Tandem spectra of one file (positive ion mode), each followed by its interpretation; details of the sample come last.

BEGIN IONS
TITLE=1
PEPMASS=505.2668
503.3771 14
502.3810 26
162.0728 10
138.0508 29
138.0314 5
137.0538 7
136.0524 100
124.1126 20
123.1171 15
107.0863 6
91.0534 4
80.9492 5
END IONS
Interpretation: Small ions: 124.1126 C8H14N+, 123.1171 C9H15+. Formula: undetermined. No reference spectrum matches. RT 6.5 min.

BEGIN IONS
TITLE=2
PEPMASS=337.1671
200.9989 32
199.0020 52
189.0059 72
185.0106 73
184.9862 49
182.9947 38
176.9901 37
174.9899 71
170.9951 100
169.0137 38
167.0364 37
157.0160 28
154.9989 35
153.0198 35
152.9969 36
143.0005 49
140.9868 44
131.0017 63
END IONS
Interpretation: Likely metal adduct ion. Confidence 0.62. RT 6.6 min.

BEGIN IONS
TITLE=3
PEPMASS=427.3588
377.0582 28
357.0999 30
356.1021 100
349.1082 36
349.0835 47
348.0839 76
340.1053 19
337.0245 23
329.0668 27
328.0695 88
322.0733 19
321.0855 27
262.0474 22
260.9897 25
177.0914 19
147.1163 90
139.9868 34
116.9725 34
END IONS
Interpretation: The ion is C29H47O2+. A better scan would help confirm this. Some main peaks are unassigned, so the spectrum may be mixed. RT 6.8 min.

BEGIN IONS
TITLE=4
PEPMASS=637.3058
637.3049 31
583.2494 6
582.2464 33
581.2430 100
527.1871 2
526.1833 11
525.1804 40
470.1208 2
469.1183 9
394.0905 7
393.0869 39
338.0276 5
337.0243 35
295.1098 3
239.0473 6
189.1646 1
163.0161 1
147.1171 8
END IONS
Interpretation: Best ion formula, uncertain: C33H51O8P2+. Confidence 0.58. RT 6.8 min.
Annotated peaks: 637.3049 C33H51O8P2+ precursor; 581.2430 C29H43O8P2+; 525.1804 C25H35O8P2+; 469.1183 C21H27O8P2+; 393.0869 C15H23O8P2+; 337.0243 C11H15O8P2+; 239.0473 C11H12O4P+; 147.1171 C11H15+
Chance of each structure for C33H50O8P2 [M+H]+: CC(C)(C)c1ccc(OP2(=O)OCC3(CO2)COP(=O)(Oc2ccc(C(C)(C)C)cc2C(C)(C)C)OC3)c(C(C)(C)C)c1 (47%); something else (53%)

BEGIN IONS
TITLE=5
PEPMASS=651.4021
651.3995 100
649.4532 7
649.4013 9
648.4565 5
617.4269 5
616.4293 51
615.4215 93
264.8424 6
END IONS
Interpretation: Likely formula C35H61ClO7 ([M+Na]+, ion C35H61ClNaO7+). RT 7.3 min.

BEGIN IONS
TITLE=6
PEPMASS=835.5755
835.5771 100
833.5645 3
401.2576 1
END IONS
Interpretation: Best ion formula, uncertain: C42H84NaO14+. Another ion of the same compound would help confirm this. RT 7.5 min.

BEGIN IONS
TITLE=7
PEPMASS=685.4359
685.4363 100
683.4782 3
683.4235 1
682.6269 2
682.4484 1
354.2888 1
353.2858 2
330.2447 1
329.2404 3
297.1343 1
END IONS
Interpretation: The ion is C42H63NaO4P+. Another ion of the same compound would help confirm this. RT 7.7 min.

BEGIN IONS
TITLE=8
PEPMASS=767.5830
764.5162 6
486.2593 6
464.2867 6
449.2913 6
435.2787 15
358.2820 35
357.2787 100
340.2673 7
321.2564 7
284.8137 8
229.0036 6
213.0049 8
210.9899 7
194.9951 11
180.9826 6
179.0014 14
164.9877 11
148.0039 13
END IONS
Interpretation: Best ion formula, uncertain: C48H79O7+. Class: Steroids and steroid derivatives. Confidence 0.66. RT 7.7 min.
Annotated peaks: 449.2913 C26H41O6+; 357.2787 C24H37O2+

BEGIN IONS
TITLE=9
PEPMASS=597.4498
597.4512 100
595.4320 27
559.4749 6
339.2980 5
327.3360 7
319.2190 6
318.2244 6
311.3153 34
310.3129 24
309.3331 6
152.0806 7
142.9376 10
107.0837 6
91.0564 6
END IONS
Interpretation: Best ion formula, uncertain: C33H61N2O7+. A better scan would help confirm this. RT 7.8 min.

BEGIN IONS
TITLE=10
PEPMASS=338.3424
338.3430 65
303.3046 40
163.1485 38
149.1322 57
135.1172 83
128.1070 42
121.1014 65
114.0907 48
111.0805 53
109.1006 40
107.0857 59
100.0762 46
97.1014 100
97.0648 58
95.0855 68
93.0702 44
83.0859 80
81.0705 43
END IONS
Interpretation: Likely formula C22H43NO ([M+H]+, ion C22H44NO+). Class: Fatty Acyls. Confidence 0.96. RT 7.9 min.
Annotated peaks: 338.3430 C22H44NO+ precursor; 303.3046 C22H39+; 163.1485 C12H19+; 149.1322 C11H17+; 135.1172 C10H15+; 128.1070 C7H14NO+; 121.1014 C9H13+; 114.0907 C6H12NO+; 111.0805 C7H11O+; 109.1006 C8H13+; 107.0857 C8H11+; 100.0762 C5H10NO+; 97.1014 C7H13+; 97.0648 C6H9O+; 95.0855 C7H11+; 93.0702 C7H9+; 83.0859 C6H11+; 81.0705 C6H9+

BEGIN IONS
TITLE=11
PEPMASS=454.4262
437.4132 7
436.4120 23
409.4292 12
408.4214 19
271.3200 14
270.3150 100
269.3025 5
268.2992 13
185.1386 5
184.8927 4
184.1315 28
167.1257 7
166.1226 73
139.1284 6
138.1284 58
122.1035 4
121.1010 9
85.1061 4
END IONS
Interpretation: [M+H]+ of C28H55NO3; a weak lead is 10-(octadecylamino)-10-oxodecanoic acid, CCCCCCCCCCCCCCCCCCNC(=O)CCCCCCCCC(=O)O or something close to it. Class: Fatty Acyls. Confidence 0.69. RT 7.9 min.
Annotated peaks: 408.4214 C27H54NO+; 270.3150 C18H40N+; 166.1226 C10H16NO+; 138.1284 C9H16N+; 121.1010 C9H13+
Chance of each structure for C28H55NO3 [M+H]+: 10-(octadecylamino)-10-oxodecanoic acid, CCCCCCCCCCCCCCCCCCNC(=O)CCCCCCCCC(=O)O (69%); something else (31%)

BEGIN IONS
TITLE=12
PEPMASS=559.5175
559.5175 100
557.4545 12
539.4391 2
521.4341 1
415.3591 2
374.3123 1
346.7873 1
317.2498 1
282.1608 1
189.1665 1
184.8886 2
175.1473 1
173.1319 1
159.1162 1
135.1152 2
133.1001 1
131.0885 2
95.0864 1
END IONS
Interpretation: The ion is C34H68N2NaO2+. Another ion of the same compound would help confirm this. RT 8.0 min.

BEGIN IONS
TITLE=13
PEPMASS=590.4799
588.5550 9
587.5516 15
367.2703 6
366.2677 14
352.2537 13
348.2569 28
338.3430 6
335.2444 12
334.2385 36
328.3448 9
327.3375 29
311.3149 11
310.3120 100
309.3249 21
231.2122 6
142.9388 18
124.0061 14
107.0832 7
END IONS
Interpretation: Best ion formula, uncertain: C33H68NO5S+. A better scan would help confirm this. RT 8.0 min.

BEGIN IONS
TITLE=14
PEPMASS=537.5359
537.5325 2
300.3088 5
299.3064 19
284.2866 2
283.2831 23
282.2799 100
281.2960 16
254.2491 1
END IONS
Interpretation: [M+H]+ of C34H68N2O2; a weak lead is N-[2-(hexadecanoylamino)ethyl]hexadecanamide, CCCCCCCCCCCCCCCC(=O)NCCNC(=O)CCCCCCCCCCCCCCC or something close to it. Class: Fatty Acyls. Confidence 0.68. RT 8.0 min.
Annotated peaks: 537.5325 C34H69N2O2+ precursor; 299.3064 C18H39N2O+; 282.2799 C18H36NO+; 281.2960 C18H37N2+
Chance of each structure for C34H68N2O2 [M+H]+: N-[2-(hexadecanoylamino)ethyl]hexadecanamide, CCCCCCCCCCCCCCCC(=O)NCCNC(=O)CCCCCCCCCCCCCCC (68%); something else (32%)

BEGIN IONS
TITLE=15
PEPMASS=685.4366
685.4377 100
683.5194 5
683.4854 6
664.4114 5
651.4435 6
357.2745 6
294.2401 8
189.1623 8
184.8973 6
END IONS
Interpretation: Best ion formula, uncertain: C42H63NaO4P+. Another ion of the same compound would help confirm this. RT 8.2 min.

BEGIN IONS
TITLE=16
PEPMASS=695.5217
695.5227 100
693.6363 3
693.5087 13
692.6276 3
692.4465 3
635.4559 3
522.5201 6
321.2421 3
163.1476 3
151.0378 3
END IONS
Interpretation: Best ion formula, uncertain: C42H72NaO6+. A better scan would help confirm this. RT 8.3 min.

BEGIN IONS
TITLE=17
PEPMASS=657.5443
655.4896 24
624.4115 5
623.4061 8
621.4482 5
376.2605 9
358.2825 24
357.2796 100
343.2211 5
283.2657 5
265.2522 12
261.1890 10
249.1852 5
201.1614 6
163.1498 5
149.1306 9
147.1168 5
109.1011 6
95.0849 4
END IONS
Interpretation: Likely formula C42H72O5 ([M+H]+, ion C42H73O5+). A better scan would help confirm this. Confidence 0.78. RT 8.4 min.
Annotated peaks: 357.2796 C24H37O2+; 265.2522 C18H33O+; 249.1852 C16H25O2+; 147.1168 C11H15+; 109.1011 C8H13+; 95.0849 C7H11+
Chance of each structure for C42H72O5 [M+H]+: CCCCCCCCC=CCCCCCCCC(=O)OC1CCC2(C)C(CCC3C2CC(O)C2(C)C(C(C)CCC(=O)O)CCC32)C1 (29%); CCCCCCCCC=CCCCCCCCC(=O)OC1CCC2(C)C(C1)CC(O)C1C2CCC2(C)C(C(C)CCC(=O)O)CCC12 (in silico) (7%); CCCCCCCCC=CCCCCCCCC(=O)OC1CC2CC(O)CCC2(C)C2CCC3(C)C(C(C)CCC(=O)O)CCC3C12 (5%); something else (59%)

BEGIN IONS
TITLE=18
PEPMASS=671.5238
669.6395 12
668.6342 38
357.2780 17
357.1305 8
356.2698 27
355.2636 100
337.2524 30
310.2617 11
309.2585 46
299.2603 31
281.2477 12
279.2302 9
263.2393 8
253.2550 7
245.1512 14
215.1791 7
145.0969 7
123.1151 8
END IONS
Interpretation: Best ion formula, uncertain: C42H71O6+. A better scan would help confirm this. Confidence 0.78. RT 8.4 min.
Annotated peaks: 355.2636 C24H35O2+; 337.2524 C24H33O+; 309.2585 C23H33+; 281.2477 C18H33O2+; 215.1791 C16H23+

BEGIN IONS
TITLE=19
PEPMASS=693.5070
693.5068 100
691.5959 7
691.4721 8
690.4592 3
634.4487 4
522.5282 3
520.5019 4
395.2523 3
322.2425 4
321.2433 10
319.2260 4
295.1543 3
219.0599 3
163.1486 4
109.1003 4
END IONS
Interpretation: The ion is C42H70NaO6+. Another ion of the same compound would help confirm this. RT 8.4 min.

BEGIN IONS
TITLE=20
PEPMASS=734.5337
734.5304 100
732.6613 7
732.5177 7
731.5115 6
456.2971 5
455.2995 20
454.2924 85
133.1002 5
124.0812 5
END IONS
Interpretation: [M+Na]+ of C44H73NO6; a weak lead is CCCCCC=CCC=CCCCCCCCC(=O)OC1CCC2(C)C(CCC3C2CC(O)C2(C)C(C(C)CCC(=O)NCC(=O)O)CCC32)C1 or something close to it. Class: Steroids and steroid derivatives. Confidence 0.68. RT 8.5 min.
Annotated peaks: 734.5304 C44H73NNaO6+ precursor; 454.2924 C26H41NNaO4+
Chance of each structure for C44H73NO6 [M+Na]+: CCCCCC=CCC=CCCCCCCCC(=O)OC1CCC2(C)C(CCC3C2CC(O)C2(C)C(C(C)CCC(=O)NCC(=O)O)CCC32)C1 (68%); CCCCCC=CCC=CCCCCCCCC(=O)OC1CC2C(CCC3CC(O)CCC32C)C2CCC(C(C)CCC(=O)NCC(=O)O)C12C (in silico) (4%); something else (28%)

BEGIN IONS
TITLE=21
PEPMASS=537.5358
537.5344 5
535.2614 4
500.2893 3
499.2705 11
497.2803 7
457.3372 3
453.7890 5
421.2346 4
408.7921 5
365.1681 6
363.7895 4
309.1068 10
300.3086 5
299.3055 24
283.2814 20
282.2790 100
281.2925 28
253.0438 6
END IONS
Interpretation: [M+H]+ of C34H68N2O2; a weak lead is N-[2-(hexadecanoylamino)ethyl]hexadecanamide, CCCCCCCCCCCCCCCC(=O)NCCNC(=O)CCCCCCCCCCCCCCC or something close to it. Class: Fatty Acyls. A better scan would help confirm this. Confidence 0.60. RT 8.5 min.
Annotated peaks: 537.5344 C34H69N2O2+ precursor; 299.3055 C18H39N2O+; 282.2790 C18H36NO+
Chance of each structure for C34H68N2O2 [M+H]+: N-[2-(hexadecanoylamino)ethyl]hexadecanamide, CCCCCCCCCCCCCCCC(=O)NCCNC(=O)CCCCCCCCCCCCCCC (60%); something else (40%)

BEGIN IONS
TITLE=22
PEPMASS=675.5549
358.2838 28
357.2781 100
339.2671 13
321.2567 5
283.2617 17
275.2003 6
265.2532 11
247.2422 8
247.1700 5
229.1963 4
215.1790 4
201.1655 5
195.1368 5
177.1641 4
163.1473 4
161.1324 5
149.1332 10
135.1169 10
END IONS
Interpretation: The ion is C42H75O6+. RT 8.6 min.

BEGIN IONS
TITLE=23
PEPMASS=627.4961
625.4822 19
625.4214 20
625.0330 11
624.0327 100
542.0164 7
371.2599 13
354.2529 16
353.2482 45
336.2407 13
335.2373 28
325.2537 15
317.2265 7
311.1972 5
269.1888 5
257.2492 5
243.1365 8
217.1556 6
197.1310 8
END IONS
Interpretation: The ion is C35H67N2O7+. A better scan would help confirm this. Some main peaks are unassigned, so the spectrum may be mixed. RT 8.7 min.

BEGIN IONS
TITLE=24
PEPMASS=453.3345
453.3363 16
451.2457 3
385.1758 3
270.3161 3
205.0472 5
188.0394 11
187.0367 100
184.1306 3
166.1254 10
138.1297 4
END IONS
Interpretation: Best ion formula, uncertain: C28H46NaO3+. Another ion of the same compound would help confirm this. Confidence 0.70. RT 8.8 min.
Annotated peaks: 453.3363 C28H46NaO3+ precursor; 187.0367 C9H8NaO3+

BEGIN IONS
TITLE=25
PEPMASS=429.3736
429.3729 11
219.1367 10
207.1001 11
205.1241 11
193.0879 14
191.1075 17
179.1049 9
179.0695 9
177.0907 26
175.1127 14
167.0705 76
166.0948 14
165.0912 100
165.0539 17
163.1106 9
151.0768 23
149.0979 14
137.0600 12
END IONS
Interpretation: The ion is C29H49O2+. A better scan would help confirm this. RT 8.9 min.
